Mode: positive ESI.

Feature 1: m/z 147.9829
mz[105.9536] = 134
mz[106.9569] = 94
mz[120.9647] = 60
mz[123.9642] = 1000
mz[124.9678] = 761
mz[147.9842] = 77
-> Likely inorganic or metal-containing ion. Observed at 9.7 min.

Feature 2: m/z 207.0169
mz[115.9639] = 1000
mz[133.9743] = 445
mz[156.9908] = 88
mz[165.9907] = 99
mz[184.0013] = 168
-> Likely inorganic or metal-containing ion. A better scan would help confirm this. Observed at 8.4 min.

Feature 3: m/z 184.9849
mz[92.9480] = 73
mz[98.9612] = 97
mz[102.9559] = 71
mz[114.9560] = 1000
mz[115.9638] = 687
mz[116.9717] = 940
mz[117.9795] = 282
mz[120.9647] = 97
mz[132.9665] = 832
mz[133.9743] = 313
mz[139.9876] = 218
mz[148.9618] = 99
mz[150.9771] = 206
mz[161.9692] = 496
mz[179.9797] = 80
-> Likely inorganic or metal-containing ion. Observed at 8.6 min.

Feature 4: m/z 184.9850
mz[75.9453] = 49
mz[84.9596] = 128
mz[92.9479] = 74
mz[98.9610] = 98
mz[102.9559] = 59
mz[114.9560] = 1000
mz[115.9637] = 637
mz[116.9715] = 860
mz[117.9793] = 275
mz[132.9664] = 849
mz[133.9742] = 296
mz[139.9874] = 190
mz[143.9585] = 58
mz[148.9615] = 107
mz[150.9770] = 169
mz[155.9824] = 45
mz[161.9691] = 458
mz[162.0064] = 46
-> Likely inorganic or metal-containing ion. Observed at 9.8 min.

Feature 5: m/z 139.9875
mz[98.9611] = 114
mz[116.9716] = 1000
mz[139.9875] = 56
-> Likely inorganic or metal-containing ion. Observed at 9.8 min.

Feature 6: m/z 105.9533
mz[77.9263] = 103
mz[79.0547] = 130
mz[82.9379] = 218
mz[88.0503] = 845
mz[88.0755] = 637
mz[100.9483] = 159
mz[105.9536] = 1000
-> Not annotated. Observed at 9.7 min.

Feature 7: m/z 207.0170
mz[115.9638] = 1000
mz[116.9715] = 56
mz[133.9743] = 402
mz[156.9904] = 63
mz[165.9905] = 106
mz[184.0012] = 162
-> Likely inorganic or metal-containing ion. A better scan would help confirm this. Observed at 7.9 min.

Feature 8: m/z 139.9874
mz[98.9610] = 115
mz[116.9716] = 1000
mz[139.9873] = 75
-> Likely inorganic or metal-containing ion. Observed at 8.4 min.

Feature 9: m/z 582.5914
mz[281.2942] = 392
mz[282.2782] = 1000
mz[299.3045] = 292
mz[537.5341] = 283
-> [M+NH4]+ of C36H72N2O2; a weak lead is N-[2-(hexadecanoylamino)ethyl]octadecanamide, CCCCCCCCCCCCCCCCCC(=O)NCCNC(=O)CCCCCCCCCCCCCCC or something close to it. Observed at 9.3 min.
Chance of each structure for C36H72N2O2 [M+NH4]+: N-[2-(hexadecanoylamino)ethyl]octadecanamide, CCCCCCCCCCCCCCCCCC(=O)NCCNC(=O)CCCCCCCCCCCCCCC, p=0.65 | something else, p=0.35
Peak formulas, by exact mass: 281.2942 C18H37N2+ | 282.2782 C18H36NO+ | 299.3045 C18H39N2O+ | 537.5341 C34H69N2O2+ (loss of C2H7N)

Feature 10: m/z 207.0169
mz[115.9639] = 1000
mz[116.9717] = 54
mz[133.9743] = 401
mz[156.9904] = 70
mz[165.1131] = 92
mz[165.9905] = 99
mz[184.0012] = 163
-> Likely inorganic or metal-containing ion. A better scan would help confirm this. Observed at 9.8 min.

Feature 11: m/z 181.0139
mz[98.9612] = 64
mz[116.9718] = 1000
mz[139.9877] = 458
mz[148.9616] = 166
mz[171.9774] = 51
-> Likely inorganic or metal-containing ion. Observed at 8.9 min.

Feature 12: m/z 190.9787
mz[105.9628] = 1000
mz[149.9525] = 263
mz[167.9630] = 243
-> Likely inorganic or metal-containing ion. Observed at 9.8 min.

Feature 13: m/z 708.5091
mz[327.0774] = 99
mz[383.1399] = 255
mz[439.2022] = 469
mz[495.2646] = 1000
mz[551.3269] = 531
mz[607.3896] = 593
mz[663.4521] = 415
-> Ion formula probably C45H71ClNO3+. A better scan would help confirm this. Observed at 8.7 min.
Peak formulas, by exact mass: 327.0774 C19H16ClO3+ | 383.1399 C23H24ClO3+ | 439.2022 C27H32ClO3+ | 495.2646 C31H40ClO3+ | 551.3269 C35H48ClO3+ | 607.3896 C39H56ClO3+ | 663.4521 C43H64ClO3+ (loss of C2H7N)

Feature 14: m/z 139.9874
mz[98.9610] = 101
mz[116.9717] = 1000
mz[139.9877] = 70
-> Likely inorganic or metal-containing ion. Observed at 8.0 min.

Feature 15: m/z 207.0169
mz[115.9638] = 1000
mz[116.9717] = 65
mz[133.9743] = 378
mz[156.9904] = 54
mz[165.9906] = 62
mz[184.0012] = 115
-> Likely inorganic or metal-containing ion. A better scan would help confirm this. Observed at 9.3 min.

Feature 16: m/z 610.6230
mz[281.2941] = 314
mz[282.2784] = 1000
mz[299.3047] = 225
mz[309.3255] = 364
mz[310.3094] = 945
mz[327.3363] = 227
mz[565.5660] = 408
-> Losses from the precursor: C2H7N to 565.5660. Formula candidates: C38H80N3O2+ (100% of fragment height). The first would be C38H79N3O2 as [M+H]+. If C38H80N3O2+: peaks explained: 565.5660 C36H73N2O2+, 327.3363 C20H43N2O+, 310.3094 C20H40NO+, 309.3255 C20H41N2+, 299.3047 C18H39N2O+, 282.2784 C18H36NO+, 281.2941 C18H37N2+. Observed at 7.9 min.

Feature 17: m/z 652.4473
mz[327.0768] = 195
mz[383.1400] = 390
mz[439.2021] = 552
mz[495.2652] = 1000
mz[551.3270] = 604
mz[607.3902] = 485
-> Losses from the precursor: C2H7N to 607.3902. Formula candidates: C40H63NO4P+ (95% of fragment height). Observed at 8.1 min.

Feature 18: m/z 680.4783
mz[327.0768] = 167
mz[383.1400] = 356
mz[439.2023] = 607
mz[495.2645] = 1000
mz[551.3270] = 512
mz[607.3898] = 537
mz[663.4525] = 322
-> [M+NH4]+ of C42H63O4P, probably Tris(2,4-di-tert-butylphenyl)phosphate, CC(C)(C)c1ccc(OP(=O)(Oc2ccc(C(C)(C)C)cc2C(C)(C)C)Oc2ccc(C(C)(C)C)cc2C(C)(C)C)c(C(C)(C)C)c1. Likely class: Organic phosphoric acids and derivatives. Observed at 8.6 min.
Chance of each structure for C42H63O4P [M+NH4]+: Tris(2,4-di-tert-butylphenyl)phosphate, CC(C)(C)c1ccc(OP(=O)(Oc2ccc(C(C)(C)C)cc2C(C)(C)C)Oc2ccc(C(C)(C)C)cc2C(C)(C)C)c(C(C)(C)C)c1, p=0.84 | something else, p=0.16
Peak formulas, by exact mass: 327.0768 C18H16O4P+ | 383.1400 C22H24O4P+ | 439.2023 C26H32O4P+ | 495.2645 C30H40O4P+ | 551.3270 C34H48O4P+ | 607.3898 C38H56O4P+ (loss of C4H11N) | 663.4525 C42H64O4P+ (loss of NH3)

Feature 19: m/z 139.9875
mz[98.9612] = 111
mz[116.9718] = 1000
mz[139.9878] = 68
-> Likely inorganic or metal-containing ion. A better scan would help confirm this. Observed at 9.1 min.

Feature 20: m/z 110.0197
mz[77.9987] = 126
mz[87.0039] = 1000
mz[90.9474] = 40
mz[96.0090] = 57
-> Likely magnesium adduct ion: MgC2H4N3O+. A better scan would help confirm this. Observed at 9.8 min.

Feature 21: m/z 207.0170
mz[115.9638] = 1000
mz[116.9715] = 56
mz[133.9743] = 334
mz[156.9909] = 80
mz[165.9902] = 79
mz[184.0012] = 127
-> Likely inorganic or metal-containing ion. A better scan would help confirm this. Observed at 8.8 min.

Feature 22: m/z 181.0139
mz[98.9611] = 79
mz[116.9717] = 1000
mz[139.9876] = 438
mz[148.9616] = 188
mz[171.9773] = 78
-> Likely inorganic or metal-containing ion. Observed at 7.9 min.

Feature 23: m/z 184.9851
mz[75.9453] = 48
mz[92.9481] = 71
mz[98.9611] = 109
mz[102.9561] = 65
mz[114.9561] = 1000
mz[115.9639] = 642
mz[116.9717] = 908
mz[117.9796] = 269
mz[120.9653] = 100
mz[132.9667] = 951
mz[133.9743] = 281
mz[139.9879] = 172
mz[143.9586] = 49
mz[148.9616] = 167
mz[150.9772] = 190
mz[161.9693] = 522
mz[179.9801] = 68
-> Likely inorganic or metal-containing ion. Observed at 9.1 min.

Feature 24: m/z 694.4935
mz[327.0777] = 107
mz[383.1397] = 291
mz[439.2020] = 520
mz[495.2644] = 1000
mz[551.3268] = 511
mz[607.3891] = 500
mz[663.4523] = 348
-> Losses from the precursor: CH5N to 663.4523. Formula candidates: C43H69NO4P+ (100% of fragment height). Observed at 8.6 min.

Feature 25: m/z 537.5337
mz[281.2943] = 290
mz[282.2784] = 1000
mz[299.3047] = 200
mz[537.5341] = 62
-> [M+H]+ of C34H68N2O2; probably N-[2-(hexadecanoylamino)ethyl]hexadecanamide, CCCCCCCCCCCCCCCC(=O)NCCNC(=O)CCCCCCCCCCCCCCC or a near isomer. Likely class: Fatty Acyls. Observed at 9.2 min.
Chance of each structure for C34H68N2O2 [M+H]+: N-[2-(hexadecanoylamino)ethyl]hexadecanamide, CCCCCCCCCCCCCCCC(=O)NCCNC(=O)CCCCCCCCCCCCCCC, p=0.73 | 2-hexyl-N-[2-(2-hexyldecanoylamino)ethyl]decanamide, CCCCCCCCC(CCCCCC)C(=O)NCCNC(=O)C(CCCCCC)CCCCCCCC, p=0.04 | something else, p=0.23
Peak formulas, by exact mass: 281.2943 C18H37N2+ | 282.2784 C18H36NO+ | 299.3047 C18H39N2O+ | 537.5341 precursor

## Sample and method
Sample origin: Homo sapiens
Mass spectrometer: Q Exactive
Sample: method: C18 reverse phase, ESI positive, Q Exactive; clinical group: no disease reported; extract: methanol-water (1:1); material: tooth powder
Project: phase2 1000 teeth
MassIVE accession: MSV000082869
